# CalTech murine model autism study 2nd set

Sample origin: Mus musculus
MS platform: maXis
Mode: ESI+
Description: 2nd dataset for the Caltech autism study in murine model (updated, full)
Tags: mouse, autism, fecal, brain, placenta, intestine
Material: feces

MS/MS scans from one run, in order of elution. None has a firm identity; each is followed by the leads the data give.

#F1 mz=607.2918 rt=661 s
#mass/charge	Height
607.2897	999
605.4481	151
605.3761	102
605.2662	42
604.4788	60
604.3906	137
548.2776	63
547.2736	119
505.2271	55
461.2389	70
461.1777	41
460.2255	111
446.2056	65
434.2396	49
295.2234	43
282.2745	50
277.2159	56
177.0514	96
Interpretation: Unassigned.

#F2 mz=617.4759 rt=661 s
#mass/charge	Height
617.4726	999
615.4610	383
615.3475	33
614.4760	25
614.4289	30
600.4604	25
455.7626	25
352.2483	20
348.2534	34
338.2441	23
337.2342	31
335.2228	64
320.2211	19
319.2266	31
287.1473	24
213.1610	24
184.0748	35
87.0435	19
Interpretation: Tentative composition C36H66NaO6+. A better scan would help confirm this.

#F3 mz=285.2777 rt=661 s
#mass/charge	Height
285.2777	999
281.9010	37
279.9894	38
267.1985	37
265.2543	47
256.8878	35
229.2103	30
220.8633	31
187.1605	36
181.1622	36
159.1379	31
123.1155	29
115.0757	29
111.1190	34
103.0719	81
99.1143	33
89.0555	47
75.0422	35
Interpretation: Tentative composition C18H37O2+.

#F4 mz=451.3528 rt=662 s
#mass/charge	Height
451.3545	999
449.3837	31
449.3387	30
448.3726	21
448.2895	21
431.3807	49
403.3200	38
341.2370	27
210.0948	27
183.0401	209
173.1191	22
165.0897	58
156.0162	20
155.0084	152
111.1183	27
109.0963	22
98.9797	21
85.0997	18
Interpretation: Composition C29H48NaO2+; not identified further. This ion alone may not settle the call.

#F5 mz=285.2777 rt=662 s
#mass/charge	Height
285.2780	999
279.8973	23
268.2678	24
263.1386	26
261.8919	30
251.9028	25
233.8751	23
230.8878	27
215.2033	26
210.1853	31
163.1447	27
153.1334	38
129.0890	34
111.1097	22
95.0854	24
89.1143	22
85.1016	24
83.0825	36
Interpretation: Tentative composition C18H37O2+.

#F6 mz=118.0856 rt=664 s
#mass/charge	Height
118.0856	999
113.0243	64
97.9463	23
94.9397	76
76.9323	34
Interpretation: Tentative composition C5H12NO2+.

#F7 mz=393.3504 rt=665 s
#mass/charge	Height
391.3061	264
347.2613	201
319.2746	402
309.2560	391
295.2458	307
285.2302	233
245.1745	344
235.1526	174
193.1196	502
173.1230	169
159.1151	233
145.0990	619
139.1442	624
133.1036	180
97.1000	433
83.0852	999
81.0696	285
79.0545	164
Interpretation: Low-mass fragments fit 97.1000 C7H13+, 83.0852 C6H11+, 81.0696 C6H9+, 79.0545 C6H7+.

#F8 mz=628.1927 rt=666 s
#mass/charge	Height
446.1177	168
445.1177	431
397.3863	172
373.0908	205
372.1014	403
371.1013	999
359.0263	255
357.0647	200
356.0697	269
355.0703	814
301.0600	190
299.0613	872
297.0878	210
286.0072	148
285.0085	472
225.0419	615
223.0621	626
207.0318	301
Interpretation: Reads as siloxane background ion. (p = 0.95)

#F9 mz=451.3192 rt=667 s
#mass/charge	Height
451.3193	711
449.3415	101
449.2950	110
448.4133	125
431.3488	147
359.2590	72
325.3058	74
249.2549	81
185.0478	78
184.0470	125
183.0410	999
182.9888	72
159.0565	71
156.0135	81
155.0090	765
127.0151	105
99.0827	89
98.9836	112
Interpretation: Tentative composition C30H43O3+. This spectrum alone may not be enough to confirm it. Some main peaks are unassigned, so the spectrum may be mixed.

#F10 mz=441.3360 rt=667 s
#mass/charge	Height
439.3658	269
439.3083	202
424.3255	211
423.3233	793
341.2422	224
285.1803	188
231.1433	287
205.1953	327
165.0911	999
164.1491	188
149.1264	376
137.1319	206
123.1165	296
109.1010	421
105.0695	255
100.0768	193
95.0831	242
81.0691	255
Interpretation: Composition C29H45O3+; not identified further. Some main peaks are unassigned, so the spectrum may be mixed.

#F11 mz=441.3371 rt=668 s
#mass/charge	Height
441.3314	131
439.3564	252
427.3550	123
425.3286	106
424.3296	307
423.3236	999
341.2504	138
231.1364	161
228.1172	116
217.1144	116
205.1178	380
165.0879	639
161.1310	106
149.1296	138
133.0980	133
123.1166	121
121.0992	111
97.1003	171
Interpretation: Tentative composition C29H45O3+.

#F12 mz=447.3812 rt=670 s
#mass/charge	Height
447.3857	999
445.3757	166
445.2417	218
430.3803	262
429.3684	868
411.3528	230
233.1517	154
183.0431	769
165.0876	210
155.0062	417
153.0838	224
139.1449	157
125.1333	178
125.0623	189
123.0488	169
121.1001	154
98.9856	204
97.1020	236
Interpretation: Mass differences fit H2O to 429.3684. Low-mass fragments fit 121.1001 C9H13+.

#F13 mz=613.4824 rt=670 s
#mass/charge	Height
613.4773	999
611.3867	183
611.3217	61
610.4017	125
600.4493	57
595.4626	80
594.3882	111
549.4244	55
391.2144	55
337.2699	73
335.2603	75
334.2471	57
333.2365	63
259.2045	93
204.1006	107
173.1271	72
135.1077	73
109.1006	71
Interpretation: Tentative composition C39H65O5+.

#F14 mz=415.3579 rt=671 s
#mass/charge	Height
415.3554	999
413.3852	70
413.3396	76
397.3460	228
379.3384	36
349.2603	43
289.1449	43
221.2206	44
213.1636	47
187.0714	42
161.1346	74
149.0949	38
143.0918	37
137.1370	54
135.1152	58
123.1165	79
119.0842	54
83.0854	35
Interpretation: Composition C28H47O2+; not identified further. A better scan would help confirm this.

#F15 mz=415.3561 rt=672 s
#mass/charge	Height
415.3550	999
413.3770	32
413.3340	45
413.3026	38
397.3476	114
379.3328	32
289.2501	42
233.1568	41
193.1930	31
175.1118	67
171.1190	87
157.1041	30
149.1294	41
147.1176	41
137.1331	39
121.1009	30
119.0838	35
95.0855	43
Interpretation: Composition C28H47O2+; not identified further.

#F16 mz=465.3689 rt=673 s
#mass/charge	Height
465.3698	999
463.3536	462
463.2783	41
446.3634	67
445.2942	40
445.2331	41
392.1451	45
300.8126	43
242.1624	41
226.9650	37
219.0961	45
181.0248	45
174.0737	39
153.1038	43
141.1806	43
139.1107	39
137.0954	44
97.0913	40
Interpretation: Tentative composition C30H50NaO2+. A better scan would help confirm this.

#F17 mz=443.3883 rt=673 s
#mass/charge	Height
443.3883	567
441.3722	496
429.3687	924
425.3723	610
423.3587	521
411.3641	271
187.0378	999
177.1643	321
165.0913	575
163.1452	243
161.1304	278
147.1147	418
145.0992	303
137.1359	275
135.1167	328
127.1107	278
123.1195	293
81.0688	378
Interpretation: Composition C30H51O2+; not identified further. A better scan would help confirm this.

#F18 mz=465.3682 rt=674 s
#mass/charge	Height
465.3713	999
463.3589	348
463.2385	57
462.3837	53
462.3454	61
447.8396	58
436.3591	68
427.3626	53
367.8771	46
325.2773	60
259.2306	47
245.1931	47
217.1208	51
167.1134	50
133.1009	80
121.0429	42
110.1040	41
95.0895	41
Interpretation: Tentative composition C30H50NaO2+. A better scan would help confirm this.

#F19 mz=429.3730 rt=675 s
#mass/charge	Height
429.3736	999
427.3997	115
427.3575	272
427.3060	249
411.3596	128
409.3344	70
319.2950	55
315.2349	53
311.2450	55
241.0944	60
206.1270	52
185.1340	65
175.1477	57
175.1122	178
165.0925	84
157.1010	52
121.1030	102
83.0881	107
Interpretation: Tentative composition C29H49O2+.

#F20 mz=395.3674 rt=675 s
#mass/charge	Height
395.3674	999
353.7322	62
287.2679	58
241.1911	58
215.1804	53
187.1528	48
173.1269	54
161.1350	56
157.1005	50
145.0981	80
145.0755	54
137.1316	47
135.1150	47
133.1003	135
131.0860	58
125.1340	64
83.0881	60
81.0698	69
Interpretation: Tentative composition C29H47+. A better scan would help confirm this.

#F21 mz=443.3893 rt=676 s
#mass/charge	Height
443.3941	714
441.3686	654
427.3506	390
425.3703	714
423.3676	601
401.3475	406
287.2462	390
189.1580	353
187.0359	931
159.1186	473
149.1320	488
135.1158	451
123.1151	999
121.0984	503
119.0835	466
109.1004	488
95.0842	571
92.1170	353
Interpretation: Low-mass fragments fit 149.1320 C11H17+, 135.1158 C10H15+, 109.1004 C8H13+.

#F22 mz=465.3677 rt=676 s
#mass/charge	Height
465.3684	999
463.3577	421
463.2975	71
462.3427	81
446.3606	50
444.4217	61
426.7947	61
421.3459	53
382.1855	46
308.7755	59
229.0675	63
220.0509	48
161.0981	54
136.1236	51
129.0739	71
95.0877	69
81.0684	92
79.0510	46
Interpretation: Tentative composition C30H50NaO2+. A better scan would help confirm this.

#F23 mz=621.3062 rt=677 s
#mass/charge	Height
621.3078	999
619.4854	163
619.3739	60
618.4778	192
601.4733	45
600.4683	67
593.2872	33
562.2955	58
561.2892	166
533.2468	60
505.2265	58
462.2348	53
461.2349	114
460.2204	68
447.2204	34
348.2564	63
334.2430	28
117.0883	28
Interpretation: Tentative composition C37H41N4O5+. A better scan would help confirm this.

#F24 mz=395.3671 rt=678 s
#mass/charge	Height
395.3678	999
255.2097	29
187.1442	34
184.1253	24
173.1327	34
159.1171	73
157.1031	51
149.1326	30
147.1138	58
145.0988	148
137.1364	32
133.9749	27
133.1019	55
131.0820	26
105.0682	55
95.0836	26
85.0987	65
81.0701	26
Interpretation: Composition C29H47+; not identified further. A better scan would help confirm this.

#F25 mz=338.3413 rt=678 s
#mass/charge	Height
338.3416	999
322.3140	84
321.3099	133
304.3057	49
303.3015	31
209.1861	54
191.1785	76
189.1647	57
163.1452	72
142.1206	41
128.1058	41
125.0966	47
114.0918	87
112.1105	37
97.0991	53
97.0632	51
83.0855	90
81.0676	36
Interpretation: Composition C22H44NO+; not identified further.
